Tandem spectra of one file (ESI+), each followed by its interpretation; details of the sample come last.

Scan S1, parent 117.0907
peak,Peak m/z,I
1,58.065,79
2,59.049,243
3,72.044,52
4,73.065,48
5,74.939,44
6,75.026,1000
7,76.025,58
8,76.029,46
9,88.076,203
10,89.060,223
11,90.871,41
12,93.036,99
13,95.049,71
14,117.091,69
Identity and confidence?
Ion formula probably C6H13O2+. This ion alone may not settle the call. Much of the strong signal is not assigned to this ion. Retention time: 633 s.

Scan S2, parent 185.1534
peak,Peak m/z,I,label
1,55.054,293,C4H7+
2,69.070,433,C5H9+
3,81.070,316,C6H9+
4,83.085,457,C6H11+
5,93.070,476,C7H9+
6,97.065,283,C6H9O+
7,103.955,269,
8,107.085,502,C8H11+
9,121.101,252,C9H13+
10,143.063,437,
11,149.132,1000,C11H17+
12,153.054,254,
13,167.099,433,
14,167.143,283,C11H19O+
Which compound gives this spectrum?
C11H21O2+; most likely C11H20O2 as [M+H]+. No structure assigned. Retention time: 633 s.

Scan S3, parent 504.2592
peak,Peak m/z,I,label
1,67.054,124,C5H7+
2,81.033,253,C5H5O+
3,95.049,1000,C6H7O+
4,133.065,194,C9H9O+
5,145.065,107,C10H9O+
6,159.081,221,C11H11O+
7,173.096,111,C12H13O+
8,197.097,127,C14H13O+
9,201.091,199,C13H13O2+
10,243.101,107,C15H15O3+
11,267.138,214,C18H19O2+
12,315.158,250,C19H23O4+
13,367.188,102,
14,391.191,212,C25H27O4+
Identity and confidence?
Tentatively 6-hydroxyangolensic acid methyl ester, C=C1C2CCC3(C)C(c4ccoc4)OC(=O)CC13OC1CC(=O)C(C)(C)C(C(O)C(=O)OC)C12C or a related isomer (C27H34O8, [M+NH4]+). Retention time: 634 s.
Chance of each structure for C27H34O8 [M+NH4]+: 0.20 6-hydroxyangolensic acid methyl ester, C=C1C2CCC3(C)C(c4ccoc4)OC(=O)CC13OC1CC(=O)C(C)(C)C(C(O)C(=O)OC)C12C | 0.07 C=C1C2CCC3(C)C(c4ccco4)OC(=O)CC13OC1CC(=O)C(C)(C)C(C(O)C(=O)OC)C12C | 0.03 Xyloccensin K, COC(=O)CC1C(C)(C)C2OC34CC2C(=O)C1(C)C3CCC1(C)C(c2ccoc2)OC(=O)CC14O | 0.70 other

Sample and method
Listed for the study as a whole: Bacteria, Fungi
Mass spectrometer: Q Exactive Plus
Method: reverse phase LC-MS/MS, Q Exactive Plus
Material: wood shavings extract
Extract: 50% methanol soak
Data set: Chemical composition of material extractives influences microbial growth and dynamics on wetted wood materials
